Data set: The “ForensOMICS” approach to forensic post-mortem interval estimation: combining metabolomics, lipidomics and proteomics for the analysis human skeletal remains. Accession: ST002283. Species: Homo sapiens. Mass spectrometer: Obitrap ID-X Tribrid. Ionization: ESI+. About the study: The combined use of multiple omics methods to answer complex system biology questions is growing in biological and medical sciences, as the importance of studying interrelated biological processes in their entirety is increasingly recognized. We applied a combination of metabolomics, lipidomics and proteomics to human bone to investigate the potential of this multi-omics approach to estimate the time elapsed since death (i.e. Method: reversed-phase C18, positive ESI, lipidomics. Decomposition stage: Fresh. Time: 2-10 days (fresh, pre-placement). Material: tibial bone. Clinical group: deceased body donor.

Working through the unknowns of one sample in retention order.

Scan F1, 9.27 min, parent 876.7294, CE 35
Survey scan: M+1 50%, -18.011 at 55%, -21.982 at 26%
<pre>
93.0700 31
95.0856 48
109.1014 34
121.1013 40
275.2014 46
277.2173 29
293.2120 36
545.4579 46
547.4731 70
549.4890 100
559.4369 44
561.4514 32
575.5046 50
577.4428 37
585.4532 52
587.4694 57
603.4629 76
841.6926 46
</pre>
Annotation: Ion formula probably C53H98NO8+. Likely class: Glycerolipids. (p = 0.80).
Fragment ions: 93.0700 = C7H9+; 95.0856 = C7H11+; 109.1014 = C8H13+; 275.2014 = C18H27O2+; 277.2173 = C18H29O2+; 293.2120 = C18H29O3+; 545.4579 = C35H61O4+; 547.4731 = C35H63O4+; 549.4890 = C35H65O4+; 559.4369 = C35H59O5+; 561.4514 = C35H61O5+; 575.5046 = C37H67O4+; 587.4694 = C37H63O5+; 603.4629 = C37H63O6+; 841.6926 = C53H93O7+ loss of H2O + NH3

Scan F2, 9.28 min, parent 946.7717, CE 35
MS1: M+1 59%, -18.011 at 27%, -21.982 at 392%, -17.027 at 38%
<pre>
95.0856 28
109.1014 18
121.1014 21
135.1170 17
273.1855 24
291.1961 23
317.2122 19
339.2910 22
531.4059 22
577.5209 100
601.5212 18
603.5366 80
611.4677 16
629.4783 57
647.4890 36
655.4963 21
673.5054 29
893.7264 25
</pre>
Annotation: Ion formula probably C55H105NNaO9+. Another ion of the same compound would help confirm this. (p = 0.80).
Fragment ions: 95.0856 = C7H11+; 109.1014 = C8H13+; 273.1855 = C18H25O2+; 291.1961 = C18H27O3+; 317.2122 = C20H29O3+; 339.2910 = C21H39O3+; 577.5209 = C37H69O4+; 601.5212 = C39H69O4+; 603.5366 = C39H71O4+; 629.4783 = C37H66NaO6+; 647.4890 = C37H68NaO7+

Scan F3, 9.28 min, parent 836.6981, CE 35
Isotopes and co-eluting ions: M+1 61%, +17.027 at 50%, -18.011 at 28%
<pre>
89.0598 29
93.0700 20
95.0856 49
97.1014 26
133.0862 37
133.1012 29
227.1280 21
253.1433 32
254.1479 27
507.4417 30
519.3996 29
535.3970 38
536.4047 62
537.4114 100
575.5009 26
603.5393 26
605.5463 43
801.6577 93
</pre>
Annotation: The ion is C50H94NO8+. Likely class: Glycerolipids. (p = 0.92).
Fragment ions: 93.0700 = C7H9+; 95.0856 = C7H11+; 97.1014 = C7H13+; 133.1012 = C10H13+; 227.1280 = C12H19O4+; 253.1433 = C14H21O4+; 507.4417 = C32H59O4+; 801.6577 = C50H89O7+ loss of H2O + NH3

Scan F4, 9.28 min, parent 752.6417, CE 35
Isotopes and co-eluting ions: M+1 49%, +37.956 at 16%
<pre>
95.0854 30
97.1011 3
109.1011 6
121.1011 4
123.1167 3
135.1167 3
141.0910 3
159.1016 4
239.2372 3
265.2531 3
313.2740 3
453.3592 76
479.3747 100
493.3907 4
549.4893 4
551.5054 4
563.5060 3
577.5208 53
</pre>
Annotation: Ion formula probably C45H86NO7+.
Fragment ions: 95.0854 = C7H11+; 109.1011 = C8H13+; 159.1016 = C8H15O3+; 453.3592 = C27H49O5+; 479.3747 = C29H51O5+; 577.5208 = C37H69O4+

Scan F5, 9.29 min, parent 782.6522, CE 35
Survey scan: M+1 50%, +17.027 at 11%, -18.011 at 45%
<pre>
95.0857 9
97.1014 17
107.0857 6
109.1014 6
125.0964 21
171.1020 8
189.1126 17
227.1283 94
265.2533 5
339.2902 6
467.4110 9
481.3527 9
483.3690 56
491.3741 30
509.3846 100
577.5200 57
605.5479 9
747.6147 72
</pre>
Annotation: Ion formula probably C46H88NO8+.
Fragment ions: 95.0857 = C7H11+; 97.1014 = C7H13+; 107.0857 = C8H11+; 109.1014 = C8H13+; 125.0964 = C8H13O+; 171.1020 = C9H15O3+; 189.1126 = C9H17O4+; 227.1283 = C12H19O4+; 265.2533 = C18H33O+; 339.2902 = C21H39O3+; 467.4110 = C29H55O4+; 481.3527 = C28H49O6+; 483.3690 = C28H51O6+; 509.3846 = C30H53O6+; 577.5200 = C37H69O4+; 747.6147 = C46H83O7+ loss of H2O + NH3

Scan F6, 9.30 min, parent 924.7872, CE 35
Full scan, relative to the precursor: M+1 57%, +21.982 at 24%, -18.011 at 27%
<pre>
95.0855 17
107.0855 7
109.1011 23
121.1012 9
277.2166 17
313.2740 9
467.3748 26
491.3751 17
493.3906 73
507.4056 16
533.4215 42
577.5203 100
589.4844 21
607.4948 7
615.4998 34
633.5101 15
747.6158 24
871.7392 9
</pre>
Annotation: Ion formula probably C55H106NO9+.
Fragment ions: 95.0855 = C7H11+; 107.0855 = C8H11+; 109.1011 = C8H13+; 277.2166 = C18H29O2+; 313.2740 = C19H37O3+; 467.3748 = C28H51O5+; 491.3751 = C30H51O5+; 493.3906 = C30H53O5+; 507.4056 = C31H55O5+; 577.5203 = C37H69O4+; 607.4948 = C37H67O6+; 871.7392 = C55H99O7+ loss of 2 H2O + NH3

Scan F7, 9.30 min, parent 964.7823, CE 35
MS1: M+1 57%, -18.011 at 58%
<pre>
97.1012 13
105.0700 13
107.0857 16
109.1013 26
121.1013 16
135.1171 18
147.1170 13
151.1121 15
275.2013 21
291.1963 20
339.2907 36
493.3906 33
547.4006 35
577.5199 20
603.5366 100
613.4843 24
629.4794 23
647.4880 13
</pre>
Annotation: Fragments with one fitting formula: 151.1121 C10H15O+, 147.1170 C11H15+, 109.1013 C8H13+, 107.0857 C8H11+, 105.0700 C8H9+, 97.1012 C7H13+. No formula scored well. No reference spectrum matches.

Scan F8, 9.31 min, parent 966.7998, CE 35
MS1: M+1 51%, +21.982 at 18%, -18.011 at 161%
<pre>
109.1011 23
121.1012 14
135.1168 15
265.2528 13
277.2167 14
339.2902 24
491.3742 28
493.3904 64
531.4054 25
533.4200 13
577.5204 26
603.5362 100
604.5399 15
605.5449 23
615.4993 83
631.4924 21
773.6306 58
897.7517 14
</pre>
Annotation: Fragments with one fitting formula: 109.1011 C8H13+. No formula scored well. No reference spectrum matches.

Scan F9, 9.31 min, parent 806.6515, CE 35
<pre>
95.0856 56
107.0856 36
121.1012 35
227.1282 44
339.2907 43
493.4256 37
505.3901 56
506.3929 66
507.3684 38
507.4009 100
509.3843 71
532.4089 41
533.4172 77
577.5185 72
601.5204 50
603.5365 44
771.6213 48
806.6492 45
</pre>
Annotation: Probably HexCer 40:1;O2, C46H89NO8, as [M+Na]+. Another ion of the same compound would help confirm this. (p = 0.87) The spectrum may be mixed.
Fragment ions: 95.0856 = C7H11+; 107.0856 = C8H11+; 227.1282 = C12H19O4+; 339.2907 = C21H39O3+; 493.4256 = C31H57O4+; 507.4009 = C29H56NaO5+; 509.3843 = C30H53O6+; 533.4172 = C31H58NaO5+; 603.5365 = C39H71O4+; 806.6492 = precursor

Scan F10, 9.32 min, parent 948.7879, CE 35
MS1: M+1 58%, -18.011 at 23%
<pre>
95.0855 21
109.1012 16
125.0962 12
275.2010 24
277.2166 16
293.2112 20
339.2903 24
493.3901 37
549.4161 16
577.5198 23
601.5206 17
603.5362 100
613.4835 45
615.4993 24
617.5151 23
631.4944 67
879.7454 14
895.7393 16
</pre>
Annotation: Ion formula probably C57H106NO9+.
Fragment ions: 95.0855 = C7H11+; 109.1012 = C8H13+; 125.0962 = C8H13O+; 275.2010 = C18H27O2+; 277.2166 = C18H29O2+; 293.2112 = C18H29O3+; 339.2903 = C21H39O3+; 493.3901 = C30H53O5+; 549.4161 = C33H57O6+; 577.5198 = C37H69O4+; 601.5206 = C39H69O4+; 603.5362 = C39H71O4+; 615.4993 = C39H67O5+; 617.5151 = C39H69O5+; 631.4944 = C39H67O6+; 895.7393 = C57H99O7+ loss of 2 H2O + NH3

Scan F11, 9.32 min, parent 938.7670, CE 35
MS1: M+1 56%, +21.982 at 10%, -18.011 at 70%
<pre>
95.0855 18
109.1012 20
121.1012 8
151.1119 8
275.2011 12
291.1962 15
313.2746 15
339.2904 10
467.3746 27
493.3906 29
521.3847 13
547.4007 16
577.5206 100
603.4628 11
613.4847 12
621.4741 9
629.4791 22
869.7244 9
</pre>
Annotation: Ion formula probably C55H104NO10+. Another ion of the same compound would help confirm this. (p = 0.52).
Fragment ions: 95.0855 = C7H11+; 109.1012 = C8H13+; 151.1119 = C10H15O+; 275.2011 = C18H27O2+; 291.1962 = C18H27O3+; 313.2746 = C19H37O3+; 339.2904 = C21H39O3+; 467.3746 = C28H51O5+; 493.3906 = C30H53O5+; 521.3847 = C31H53O6+; 577.5206 = C37H69O4+; 621.4741 = C37H65O7+

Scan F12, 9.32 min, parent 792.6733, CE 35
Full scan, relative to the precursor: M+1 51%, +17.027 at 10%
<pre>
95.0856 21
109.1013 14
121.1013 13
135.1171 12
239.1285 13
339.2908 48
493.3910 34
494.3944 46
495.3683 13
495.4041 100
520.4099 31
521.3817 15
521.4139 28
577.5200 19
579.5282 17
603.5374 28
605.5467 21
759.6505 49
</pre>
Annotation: Ion formula probably C48H90NO7+.
Fragment ions: 95.0856 = C7H11+; 109.1013 = C8H13+; 239.1285 = C13H19O4+; 339.2908 = C21H39O3+; 493.3910 = C30H53O5+; 495.3683 = C29H51O6+; 495.4041 = C30H55O5+; 577.5200 = C37H69O4+; 603.5374 = C39H71O4+

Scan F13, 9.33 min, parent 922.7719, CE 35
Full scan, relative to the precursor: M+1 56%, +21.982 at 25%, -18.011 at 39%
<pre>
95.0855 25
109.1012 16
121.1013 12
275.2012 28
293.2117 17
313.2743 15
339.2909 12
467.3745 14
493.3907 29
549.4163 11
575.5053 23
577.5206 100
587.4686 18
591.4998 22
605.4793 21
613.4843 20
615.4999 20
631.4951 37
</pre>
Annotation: C55H104NO9+; most likely C55H100O9 as [M+NH4]+. No structure assigned. Likely class: Glycerolipids. (p = 0.81).
Fragment ions: 95.0855 = C7H11+; 109.1012 = C8H13+; 275.2012 = C18H27O2+; 293.2117 = C18H29O3+; 313.2743 = C19H37O3+; 339.2909 = C21H39O3+; 467.3745 = C28H51O5+; 493.3907 = C30H53O5+; 549.4163 = C33H57O6+; 575.5053 = C37H67O4+; 577.5206 = C37H69O4+; 591.4998 = C37H67O5+; 605.4793 = C37H65O6+

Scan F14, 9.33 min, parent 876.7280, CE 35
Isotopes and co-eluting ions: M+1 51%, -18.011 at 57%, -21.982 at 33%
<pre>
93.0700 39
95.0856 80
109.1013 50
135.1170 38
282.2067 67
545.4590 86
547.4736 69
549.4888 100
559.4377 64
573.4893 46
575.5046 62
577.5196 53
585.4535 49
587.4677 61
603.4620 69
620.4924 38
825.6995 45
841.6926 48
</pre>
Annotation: Ion formula probably C53H98NO8+. Likely class: Glycerolipids. (p = 0.80).
Fragment ions: 93.0700 = C7H9+; 95.0856 = C7H11+; 109.1013 = C8H13+; 282.2067 = C16H28NO3+; 545.4590 = C35H61O4+; 547.4736 = C35H63O4+; 549.4888 = C35H65O4+; 559.4377 = C35H59O5+; 573.4893 = C37H65O4+; 575.5046 = C37H67O4+; 577.5196 = C37H69O4+; 587.4677 = C37H63O5+; 603.4620 = C37H63O6+; 841.6926 = C53H93O7+ loss of H2O + NH3

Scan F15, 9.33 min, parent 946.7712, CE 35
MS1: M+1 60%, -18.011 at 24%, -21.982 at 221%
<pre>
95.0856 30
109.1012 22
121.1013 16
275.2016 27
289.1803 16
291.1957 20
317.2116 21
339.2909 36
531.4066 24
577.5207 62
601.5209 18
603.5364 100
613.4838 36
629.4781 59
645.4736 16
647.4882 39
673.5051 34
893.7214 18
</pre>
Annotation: Ion formula probably C55H105NNaO9+. Another ion of the same compound would help confirm this. (p = 0.80).
Fragment ions: 95.0856 = C7H11+; 109.1012 = C8H13+; 275.2016 = C18H27O2+; 289.1803 = C18H25O3+; 291.1957 = C18H27O3+; 317.2116 = C20H29O3+; 339.2909 = C21H39O3+; 577.5207 = C37H69O4+; 601.5209 = C39H69O4+; 603.5364 = C39H71O4+; 629.4781 = C37H66NaO6+; 647.4882 = C37H68NaO7+

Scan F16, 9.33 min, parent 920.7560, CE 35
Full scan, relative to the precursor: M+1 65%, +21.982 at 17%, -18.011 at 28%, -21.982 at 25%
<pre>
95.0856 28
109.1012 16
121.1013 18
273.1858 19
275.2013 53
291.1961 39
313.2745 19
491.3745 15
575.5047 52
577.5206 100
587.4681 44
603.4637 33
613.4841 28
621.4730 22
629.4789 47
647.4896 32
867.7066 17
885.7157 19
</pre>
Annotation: C55H102NO9+; most likely C55H98O9 as [M+NH4]+. No structure assigned. Likely class: Glycerolipids. (p = 0.86).
Fragment ions: 95.0856 = C7H11+; 109.1012 = C8H13+; 273.1858 = C18H25O2+; 275.2013 = C18H27O2+; 291.1961 = C18H27O3+; 313.2745 = C19H37O3+; 491.3745 = C30H51O5+; 575.5047 = C37H67O4+; 577.5206 = C37H69O4+; 587.4681 = C37H63O5+; 603.4637 = C37H63O6+; 621.4730 = C37H65O7+; 647.4896 = C39H67O7+; 867.7066 = C55H95O7+ loss of 2 H2O + NH3; 885.7157 = C55H97O8+ loss of H2O + NH3

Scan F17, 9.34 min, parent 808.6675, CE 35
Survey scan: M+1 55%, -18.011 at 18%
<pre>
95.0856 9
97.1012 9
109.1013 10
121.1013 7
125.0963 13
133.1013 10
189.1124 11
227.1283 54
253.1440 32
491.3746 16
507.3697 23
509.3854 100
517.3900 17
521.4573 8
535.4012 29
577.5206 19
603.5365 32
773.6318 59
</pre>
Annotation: Ion formula probably C48H90NO8+.
Fragment ions: 95.0856 = C7H11+; 97.1012 = C7H13+; 109.1013 = C8H13+; 125.0963 = C8H13O+; 133.1013 = C10H13+; 189.1124 = C9H17O4+; 227.1283 = C12H19O4+; 253.1440 = C14H21O4+; 491.3746 = C30H51O5+; 507.3697 = C30H51O6+; 509.3854 = C30H53O6+; 521.4573 = C33H61O4+; 535.4012 = C32H55O6+; 577.5206 = C37H69O4+; 603.5365 = C39H71O4+; 773.6318 = C48H85O7+ loss of H2O + NH3

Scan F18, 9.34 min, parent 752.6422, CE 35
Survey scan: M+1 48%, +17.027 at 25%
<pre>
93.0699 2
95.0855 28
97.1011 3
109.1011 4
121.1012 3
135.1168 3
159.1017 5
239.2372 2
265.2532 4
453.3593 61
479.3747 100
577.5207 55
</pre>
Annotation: Ion formula probably C45H86NO7+.
Fragment ions: 95.0855 = C7H11+; 109.1011 = C8H13+; 159.1017 = C8H15O3+; 453.3593 = C27H49O5+; 479.3747 = C29H51O5+; 577.5207 = C37H69O4+

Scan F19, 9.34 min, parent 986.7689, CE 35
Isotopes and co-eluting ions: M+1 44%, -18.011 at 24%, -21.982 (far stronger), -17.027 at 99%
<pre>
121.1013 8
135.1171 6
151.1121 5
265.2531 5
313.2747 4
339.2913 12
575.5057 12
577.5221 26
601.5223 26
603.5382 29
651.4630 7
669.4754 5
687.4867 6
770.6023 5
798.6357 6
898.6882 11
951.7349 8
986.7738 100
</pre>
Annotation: Fragments with one fitting formula: 151.1121 C10H15O+. No formula scored well. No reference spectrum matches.

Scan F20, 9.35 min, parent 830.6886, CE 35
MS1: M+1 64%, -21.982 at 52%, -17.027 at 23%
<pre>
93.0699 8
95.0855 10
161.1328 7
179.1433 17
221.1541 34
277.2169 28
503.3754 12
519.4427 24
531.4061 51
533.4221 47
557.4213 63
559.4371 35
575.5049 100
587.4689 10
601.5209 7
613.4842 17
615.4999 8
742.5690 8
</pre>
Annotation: C51H92NO7+; most likely C51H88O7 as [M+NH4]+. No structure assigned. Likely class: Glycerolipids. (p = 0.81).
Fragment ions: 93.0699 = C7H9+; 95.0855 = C7H11+; 161.1328 = C12H17+; 179.1433 = C12H19O+; 221.1541 = C14H21O2+; 277.2169 = C18H29O2+; 503.3754 = C31H51O5+; 519.4427 = C33H59O4+; 531.4061 = C33H55O5+; 533.4221 = C33H57O5+; 557.4213 = C35H57O5+; 559.4371 = C35H59O5+; 575.5049 = C37H67O4+; 587.4689 = C37H63O5+; 601.5209 = C39H69O4+; 613.4842 = C39H65O5+; 615.4999 = C39H67O5+

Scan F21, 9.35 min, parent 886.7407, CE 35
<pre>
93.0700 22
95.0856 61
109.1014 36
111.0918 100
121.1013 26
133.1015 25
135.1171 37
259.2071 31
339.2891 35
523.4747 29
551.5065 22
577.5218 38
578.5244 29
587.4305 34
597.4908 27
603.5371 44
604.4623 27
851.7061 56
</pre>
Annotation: Fragments with one fitting formula: 133.1015 C10H13+, 111.0918 C6H11N2+, 109.1014 C8H13+, 95.0856 C7H11+, 93.0700 C7H9+. No formula scored well. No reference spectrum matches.

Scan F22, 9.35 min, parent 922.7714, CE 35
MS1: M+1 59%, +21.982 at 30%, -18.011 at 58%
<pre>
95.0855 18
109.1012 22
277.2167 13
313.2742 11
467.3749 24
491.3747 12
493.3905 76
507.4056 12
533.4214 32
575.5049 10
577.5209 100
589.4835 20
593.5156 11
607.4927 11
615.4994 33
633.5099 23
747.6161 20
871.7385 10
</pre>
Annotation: Ion formula probably C55H104NO9+.
Fragment ions: 95.0855 = C7H11+; 109.1012 = C8H13+; 277.2167 = C18H29O2+; 313.2742 = C19H37O3+; 467.3749 = C28H51O5+; 491.3747 = C30H51O5+; 493.3905 = C30H53O5+; 507.4056 = C31H55O5+; 533.4214 = C33H57O5+; 575.5049 = C37H67O4+; 577.5209 = C37H69O4+; 589.4835 = C37H65O5+; 593.5156 = C37H69O5+; 607.4927 = C37H67O6+; 633.5099 = C39H69O6+; 747.6161 = C46H83O7+

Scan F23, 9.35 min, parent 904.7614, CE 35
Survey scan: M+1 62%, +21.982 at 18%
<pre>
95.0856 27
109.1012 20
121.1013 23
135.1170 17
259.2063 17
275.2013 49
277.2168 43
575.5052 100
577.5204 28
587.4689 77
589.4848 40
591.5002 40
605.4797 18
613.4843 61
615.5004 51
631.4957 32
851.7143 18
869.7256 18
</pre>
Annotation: Ion formula probably C55H102NO8+.
Fragment ions: 95.0856 = C7H11+; 109.1012 = C8H13+; 259.2063 = C18H27O+; 275.2013 = C18H27O2+; 277.2168 = C18H29O2+; 575.5052 = C37H67O4+; 577.5204 = C37H69O4+; 587.4689 = C37H63O5+; 589.4848 = C37H65O5+; 591.5002 = C37H67O5+; 605.4797 = C37H65O6+; 615.5004 = C39H67O5+; 631.4957 = C39H67O6+; 851.7143 = C55H95O6+ loss of 2 H2O + NH3; 869.7256 = C55H97O7+ loss of H2O + NH3

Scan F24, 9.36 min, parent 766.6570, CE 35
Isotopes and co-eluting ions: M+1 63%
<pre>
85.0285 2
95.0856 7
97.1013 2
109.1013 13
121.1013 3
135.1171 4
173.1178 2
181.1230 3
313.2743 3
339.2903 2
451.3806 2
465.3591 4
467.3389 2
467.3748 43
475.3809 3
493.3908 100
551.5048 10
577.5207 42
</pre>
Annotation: Ion formula probably C46H88NO7+.
Fragment ions: 95.0856 = C7H11+; 109.1013 = C8H13+; 467.3748 = C28H51O5+; 493.3908 = C30H53O5+; 551.5048 = C35H67O4+; 577.5207 = C37H69O4+

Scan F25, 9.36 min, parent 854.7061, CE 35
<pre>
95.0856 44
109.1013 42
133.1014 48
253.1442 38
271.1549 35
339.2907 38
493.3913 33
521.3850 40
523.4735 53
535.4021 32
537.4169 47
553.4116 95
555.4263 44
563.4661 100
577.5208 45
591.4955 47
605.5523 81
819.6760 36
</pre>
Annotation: Fragments with one fitting formula: 133.1014 C10H13+, 109.1013 C8H13+, 95.0856 C7H11+. No formula scored well. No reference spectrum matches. The spectrum may be mixed.
